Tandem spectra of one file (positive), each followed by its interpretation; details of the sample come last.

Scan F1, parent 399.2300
69.0703/2.7|81.0702/6.1 [C6H9+]|83.0858/3.0
93.0702/6.0 [C7H9+]|95.0859/6.0 [C7H11+]|107.0494/35.6 [C7H7O+]
107.0860/6.2 [C8H11+]|108.0810/16.3 [C7H10N+]|109.1013/6.5 [C8H13+]
119.0855/3.2|121.1011/6.0 [C9H13+]|125.0964/3.0
126.0915/2.8|133.1013/6.5 [C10H13+]|135.1168/2.6
147.1169/6.6 [C11H15+]|150.0916/17.9 [C9H12NO+]|159.1177/7.5 [C12H15+]
168.1022/100.0 [C9H14NO2+]|169.1050/6.2|185.1330/2.8
199.1478/2.4|213.1652/2.6|274.1438/15.5 [C16H20NO3+]
275.1753/18.6 [C16H23N2O2+]|293.1855/40.0 [C16H25N2O3+]|381.2411/2.5
381.3187/3.0
Result: Ion C23H31N2O4+, likely [M+H]+ of C23H30N2O4; structure open. Estimated probability 0.81. It comes off at 4.3 min.

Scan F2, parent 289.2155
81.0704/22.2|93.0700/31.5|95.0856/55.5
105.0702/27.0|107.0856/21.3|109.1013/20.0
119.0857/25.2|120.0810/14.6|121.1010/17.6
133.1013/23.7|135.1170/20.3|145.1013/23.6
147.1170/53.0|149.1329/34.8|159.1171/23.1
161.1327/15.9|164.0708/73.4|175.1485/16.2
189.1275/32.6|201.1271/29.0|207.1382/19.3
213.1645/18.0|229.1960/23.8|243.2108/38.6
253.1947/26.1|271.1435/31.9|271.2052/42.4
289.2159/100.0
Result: Losses from the precursor: H2O to 271.2052, 2 H2O to 253.1947, CH2O2 to 243.2108. Small ions: 161.1327 C12H17+, 159.1171 C12H15+, 149.1329 C11H17+, 147.1170 C11H15+, 145.1013 C11H13+, 135.1170 C10H15+, 133.1013 C10H13+, 121.1010 C9H13+, 119.0857 C9H11+, 109.1013 C8H13+, 107.0856 C8H11+, 105.0702 C8H9+, 95.0856 C7H11+, 93.0700 C7H9+, 81.0704 C6H9+. It comes off at 4.3 min.

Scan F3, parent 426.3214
81.0702/11.7 [C6H9+]|93.0704/5.8 [C7H9+]|95.0857/9.7 [C7H11+]
99.0442/7.0 [C5H7O2+]|105.0700/8.3 [C8H9+]|107.0857/7.7 [C8H11+]
109.1014/6.9 [C8H13+]|119.0857/10.2 [C9H11+]|121.1012/7.5 [C9H13+]
133.1010/8.1 [C10H13+]|135.1172/6.1 [C10H15+]|145.1012/9.9 [C11H13+]
147.1167/10.2 [C11H15+]|159.1170/18.4 [C12H15+]|161.1329/16.3 [C12H17+]
173.1326/6.3 [C13H17+]|185.1328/9.3 [C14H17+]|187.1479/7.1 [C14H19+]
193.1229/6.9 [C12H17O2+]|199.1494/7.2 [C15H19+]|213.1638/7.4 [C16H21+]
301.2171/11.4|313.2155/10.4 [C21H29O2+]|337.2554/7.8
355.2639/100.0 [C24H35O2+]|356.2674/13.0|373.2747/31.1 [C24H37O3+]
374.2778/6.2
Result: Likely Muricholic acid, CC(CCC(=O)O)C1CCC2C3C(O)C(O)C4CC(O)CCC4(C)C3CCC12C (C24H40O5, [M+NH4]+). Class: Steroids and steroid derivatives. Estimated probability 0.72. It comes off at 4.3 min.
Ranked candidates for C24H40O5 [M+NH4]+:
  Muricholic acid, CC(CCC(=O)O)C1CCC2C3C(O)C(O)C4CC(O)CCC4(C)C3CCC12C, p=0.72
  CC(CCC(=O)O)C1CCC2C3C(O)CC4CC(O)CCC4(C)C3C(O)CC12C, p=0.05
  not listed, p=0.23

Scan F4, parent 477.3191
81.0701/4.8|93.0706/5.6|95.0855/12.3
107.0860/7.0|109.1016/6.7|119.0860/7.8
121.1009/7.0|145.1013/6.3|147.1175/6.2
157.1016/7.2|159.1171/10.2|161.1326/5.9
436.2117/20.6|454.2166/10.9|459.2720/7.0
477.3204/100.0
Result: Small ions: 161.1326 C12H17+, 159.1171 C12H15+, 157.1016 C12H13+, 147.1175 C11H15+, 145.1013 C11H13+, 121.1009 C9H13+, 119.0860 C9H11+, 109.1016 C8H13+, 107.0860 C8H11+, 95.0855 C7H11+, 93.0706 C7H9+, 81.0701 C6H9+. It comes off at 4.3 min.

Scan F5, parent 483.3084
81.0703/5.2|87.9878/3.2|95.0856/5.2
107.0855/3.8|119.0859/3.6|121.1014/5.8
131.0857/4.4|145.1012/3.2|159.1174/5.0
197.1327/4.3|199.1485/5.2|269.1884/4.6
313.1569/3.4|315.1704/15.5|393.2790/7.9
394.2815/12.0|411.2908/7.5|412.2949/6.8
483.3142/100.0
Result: Small ions: 159.1174 C12H15+, 145.1012 C11H13+, 131.0857 C10H11+, 121.1014 C9H13+, 119.0859 C9H11+, 107.0855 C8H11+, 95.0856 C7H11+, 81.0703 C6H9+. It comes off at 4.3 min.

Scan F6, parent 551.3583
55.0550/2.6|69.0341/2.0|83.0862/13.3 [C6H11+]
122.0971/4.2 [C8H12N+]|126.0917/5.2 [C7H12NO+]|180.1025/4.9 [C10H14NO2+]
196.1419/2.3|300.1837/11.1 [C18H24N2O2+•]|301.1908/100.0 [C18H25N2O2+]
302.1970/9.9|383.4099/2.6|386.2118/3.4
426.2758/74.6 [C25H36N3O3+]|427.2806/5.1|551.3580/71.0 [precursor]
Result: Best ion formula, uncertain: C32H47N4O4+. Estimated probability 0.50. It comes off at 4.3 min.

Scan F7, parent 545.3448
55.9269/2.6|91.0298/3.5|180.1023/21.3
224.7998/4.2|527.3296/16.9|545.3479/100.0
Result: Best ion formula, uncertain: C30H50NaO7+. This scan alone may not settle the call. It comes off at 4.4 min.

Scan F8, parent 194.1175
58.0657/16.0 [C3H8N+]|70.9423/1.3|71.9523/10.6
81.0701/2.1 [C6H9+]|91.0543/1.3|93.0699/1.8
95.0858/1.4|105.0700/1.2|107.0493/2.0
111.9685/6.3|112.9787/4.5|119.0860/2.2 [C9H11+]
129.9793/4.5|130.9893/6.9|133.1014/4.2 [C10H13+]
135.0443/51.5 [C8H7O2+]|135.1170/5.9 [C10H15+]|136.0480/4.0
147.1172/5.7|148.1205/1.4|148.9781/1.3
149.0594/1.1|165.0704/1.2|177.1273/1.6
179.0857/2.0|180.0929/1.8|194.1179/100.0 [precursor]
Result: Ion C11H16NO2+, likely [M]+ of C11H16NO2; structure open. Estimated probability 0.78. It comes off at 4.4 min.
Ranked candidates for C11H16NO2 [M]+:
  (4-carboxyphenyl)methyl-trimethylazanium, C[N+](C)(C)Cc1ccc(C(=O)O)cc1, p=0.48
  (3-carboxyphenyl)methyl-trimethylazanium, C[N+](C)(C)Cc1cccc(C(=O)O)c1, p=0.03
  not listed, p=0.49

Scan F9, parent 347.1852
81.0702/23.3 [C6H9+]|85.0652/9.0 [C5H9O+]|93.0704/10.6 [C7H9+]
95.0860/28.7 [C7H11+]|105.0703/14.2 [C8H9+]|107.0860/29.8 [C8H11+]
119.0862/11.6 [C9H11+]|121.1015/62.7 [C9H13+]|143.0860/8.5 [C11H11+]
145.1019/36.8 [C11H13+]|147.1181/10.7|159.1179/12.4 [C12H15+]
161.1330/9.6 [C12H17+]|165.0925/10.9|167.1071/9.0 [C10H15O2+]
175.0757/12.3 [C11H11O2+]|180.1028/35.4|187.1126/10.2 [C13H15O+]
193.0868/34.4 [C11H13O3+]|253.1972/9.4|255.1757/14.1 [C18H23O+]
282.2433/24.5|283.1701/38.3 [C19H23O2+]|299.2004/78.2
301.1815/26.2|329.1758/37.6 [C20H25O4+]|329.2112/10.3
347.1857/100.0 [precursor]
Result: Ion formula C20H27O5+; adduct and structure open. Estimated probability 1.00. It comes off at 4.4 min.

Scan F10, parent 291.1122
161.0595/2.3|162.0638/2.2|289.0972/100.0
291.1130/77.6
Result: Best ion formula, uncertain: C18H15N2O2+. This scan alone may not settle the call. It comes off at 4.4 min.

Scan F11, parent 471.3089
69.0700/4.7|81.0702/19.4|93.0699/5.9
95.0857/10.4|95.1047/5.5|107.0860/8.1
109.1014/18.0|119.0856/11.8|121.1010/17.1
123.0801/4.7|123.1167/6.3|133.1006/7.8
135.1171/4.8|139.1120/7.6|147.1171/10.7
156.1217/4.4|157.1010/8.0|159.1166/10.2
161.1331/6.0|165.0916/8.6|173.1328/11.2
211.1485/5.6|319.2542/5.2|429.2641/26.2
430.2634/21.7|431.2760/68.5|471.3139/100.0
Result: Small ions: 173.1328 C13H17+, 165.0916 C10H13O2+, 161.1331 C12H17+, 159.1166 C12H15+, 157.1010 C12H13+, 147.1171 C11H15+, 139.1120 C9H15O+, 135.1171 C10H15+, 123.1167 C9H15+, 121.1010 C9H13+, 119.0856 C9H11+, 109.1014 C8H13+, 107.0860 C8H11+, 95.0857 C7H11+, 93.0699 C7H9+, 81.0702 C6H9+, 69.0700 C5H9+. It comes off at 4.4 min.

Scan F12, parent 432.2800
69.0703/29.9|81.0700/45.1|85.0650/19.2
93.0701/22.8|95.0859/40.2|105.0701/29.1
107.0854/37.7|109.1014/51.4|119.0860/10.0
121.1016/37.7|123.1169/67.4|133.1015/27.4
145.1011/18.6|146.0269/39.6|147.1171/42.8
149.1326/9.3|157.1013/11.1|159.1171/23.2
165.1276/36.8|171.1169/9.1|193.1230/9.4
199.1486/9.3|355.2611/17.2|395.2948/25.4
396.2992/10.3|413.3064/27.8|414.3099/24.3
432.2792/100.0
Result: [M+Na]+ of C24H40O5; a weak lead is Muricholic acid, CC(CCC(=O)O)C1CCC2C3C(O)C(O)C4CC(O)CCC4(C)C3CCC12C or something close to it. What was isolated is the M+1 isotope of that ion. Estimated probability 0.55. It comes off at 4.4 min.

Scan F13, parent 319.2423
67.0546/13.0 [C5H7+]|81.0701/16.6 [C6H9+]|93.0701/15.0 [C7H9+]
95.0857/20.2 [C7H11+]|105.0700/7.5 [C8H9+]|107.0855/14.1 [C8H11+]
109.1014/19.6 [C8H13+]|119.0858/16.1 [C9H11+]|131.0857/7.6 [C10H11+]
135.0803/6.9|145.1014/12.4 [C11H13+]|149.0965/14.1
159.1173/19.3 [C12H15+]|161.1323/6.6 [C12H17+]|171.1173/7.3 [C13H15+]
189.0910/7.2|190.0943/14.5|195.1172/7.3 [C15H15+]
209.1327/37.4 [C16H17+]|223.1493/7.9 [C17H19+]|237.1645/14.2 [C18H21+]
255.1753/13.6|263.1809/7.1|273.1858/8.4
273.2206/8.4|301.1798/13.0|301.2152/7.4
319.2432/100.0 [precursor]
Result: Best ion formula, uncertain: C24H31+. This ion alone may not settle the call. Estimated probability 0.84. It comes off at 4.4 min.

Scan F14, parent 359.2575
67.0547/10.0 [C5H7+]|81.0703/12.3 [C6H9+]|95.0857/25.3 [C7H11+]
99.0442/13.1 [C5H7O2+]|107.0861/7.6 [C8H11+]|109.1012/10.9 [C8H13+]
121.1011/7.9 [C9H13+]|131.0856/7.9 [C10H11+]|133.1011/11.9 [C10H13+]
149.0954/7.5 [C10H13O+]|157.1009/8.0 [C12H13+]|171.1174/8.2 [C13H15+]
173.1323/10.4 [C13H17+]|189.0910/8.5 [C12H13O2+]|199.1484/10.9 [C15H19+]
215.1436/11.8 [C15H19O+]|227.0744/12.2|243.1392/88.0 [C16H19O2+]
244.1419/77.0|261.1484/98.8 [C16H21O3+]|262.1526/100.0
263.1535/9.8|269.1898/23.4 [C19H25O+]|323.2379/10.8 [C23H31O+]
341.1411/12.7|341.2484/41.5 [C23H33O2+]|342.1461/32.0
359.2572/18.1 [precursor]
Result: Best ion formula, uncertain: C23H35O3+. Estimated probability 0.69. It comes off at 4.4 min.

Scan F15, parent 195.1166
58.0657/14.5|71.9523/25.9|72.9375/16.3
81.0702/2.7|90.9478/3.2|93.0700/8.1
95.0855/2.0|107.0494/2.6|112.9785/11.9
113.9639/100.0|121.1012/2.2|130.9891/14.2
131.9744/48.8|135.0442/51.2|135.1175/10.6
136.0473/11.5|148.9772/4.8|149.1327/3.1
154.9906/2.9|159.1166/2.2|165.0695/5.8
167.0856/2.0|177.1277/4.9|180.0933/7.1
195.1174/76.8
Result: Ion formula C15H15+; adduct and structure open. This ion alone may not settle the call. Some main peaks are unassigned, so the spectrum may be mixed. It comes off at 4.4 min.

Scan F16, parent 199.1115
74.0969/28.0|81.9891/1.4|83.0857/1.7 [C6H11+]
91.0543/14.2 [C7H7+]|100.0757/9.2|116.9622/2.6
117.9590/1.9|143.0860/16.1 [C11H11+]|146.9615/2.7
153.9705/1.4|156.0934/14.9 [C12H12+•]|157.1016/14.2 [C12H13+]
171.1171/7.5 [C13H15+]|199.1120/100.0 [precursor]
Result: Ion formula C14H15O+; adduct and structure open. This scan alone may not settle the call. Estimated probability 0.98. It comes off at 4.4 min.

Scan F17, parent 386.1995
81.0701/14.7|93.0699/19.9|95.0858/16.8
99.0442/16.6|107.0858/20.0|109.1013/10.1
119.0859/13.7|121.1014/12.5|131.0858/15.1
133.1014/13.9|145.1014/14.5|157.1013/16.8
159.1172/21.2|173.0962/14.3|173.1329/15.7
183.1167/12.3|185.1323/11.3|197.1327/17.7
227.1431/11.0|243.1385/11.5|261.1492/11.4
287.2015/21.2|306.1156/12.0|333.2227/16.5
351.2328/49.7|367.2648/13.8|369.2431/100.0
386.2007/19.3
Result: Small ions: 173.1329 C13H17+, 159.1172 C12H15+, 157.1013 C12H13+, 145.1014 C11H13+, 133.1014 C10H13+, 131.0858 C10H11+, 121.1014 C9H13+, 119.0859 C9H11+, 109.1013 C8H13+, 107.0858 C8H11+, 99.0442 C5H7O2+, 95.0858 C7H11+, 93.0699 C7H9+, 81.0701 C6H9+. It comes off at 4.4 min.

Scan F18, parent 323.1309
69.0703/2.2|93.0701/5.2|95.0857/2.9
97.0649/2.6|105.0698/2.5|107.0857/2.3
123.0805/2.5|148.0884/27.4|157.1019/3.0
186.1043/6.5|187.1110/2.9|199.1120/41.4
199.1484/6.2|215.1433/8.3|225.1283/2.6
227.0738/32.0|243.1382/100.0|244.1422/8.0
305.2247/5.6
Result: Tentative formulas, best first: C17H23O4S+ (score 0.67, explains 88%). Assuming C17H23O4S+: assigned ions: 243.1382 C16H19O2+, 227.0738 C11H15O3S+, 215.1433 C15H19O+, 199.1484 C15H19+, 199.1120 C14H15O+, 93.0701 C7H9+. It comes off at 4.4 min.

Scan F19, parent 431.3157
81.0701/28.6 [C6H9+]|93.0701/25.6 [C7H9+]|95.0857/44.0 [C7H11+]
105.0701/19.0 [C8H9+]|107.0857/31.3 [C8H11+]|109.1014/34.3 [C8H13+]
119.0858/22.0 [C9H11+]|121.1013/35.3 [C9H13+]|133.1015/19.6 [C10H13+]
135.1173/19.1 [C10H15+]|145.1019/33.3 [C11H13+]|147.1172/25.8 [C11H15+]
157.1017/14.8 [C12H13+]|159.1172/21.1 [C12H15+]|161.1325/19.3 [C12H17+]
173.1331/17.3 [C13H17+]|183.1171/15.6 [C14H15+]|185.1329/14.8 [C14H17+]
187.1484/14.6 [C14H19+]|199.1482/24.0 [C15H19+]|213.1639/16.0 [C16H21+]
227.1802/15.4 [C17H23+]|367.2992/14.4 [C26H39O+]|385.3108/21.0 [C26H41O2+]
395.2946/24.2 [C27H39O2+]|413.3083/100.0|414.3096/18.9
431.3207/33.4 [precursor]
Result: Ion formula C27H43O4+; adduct and structure open. Class: Steroids and steroid derivatives. Estimated probability 1.00. It comes off at 4.5 min.

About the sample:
Sample origin: Rattus norvegicus
MS platform: Q Exactive
Study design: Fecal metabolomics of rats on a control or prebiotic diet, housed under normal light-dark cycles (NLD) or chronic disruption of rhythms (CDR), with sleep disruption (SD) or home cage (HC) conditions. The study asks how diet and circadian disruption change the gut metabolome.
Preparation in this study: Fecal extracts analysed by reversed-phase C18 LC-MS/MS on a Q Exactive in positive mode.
Setting: chronic disruption of rhythms
Material: feces
Treatment: prebiotic diet
Title: ONR Primary - Rat - fecal
Tags: ONR, Stool, metabolomics, sleep, GNPS
MassIVE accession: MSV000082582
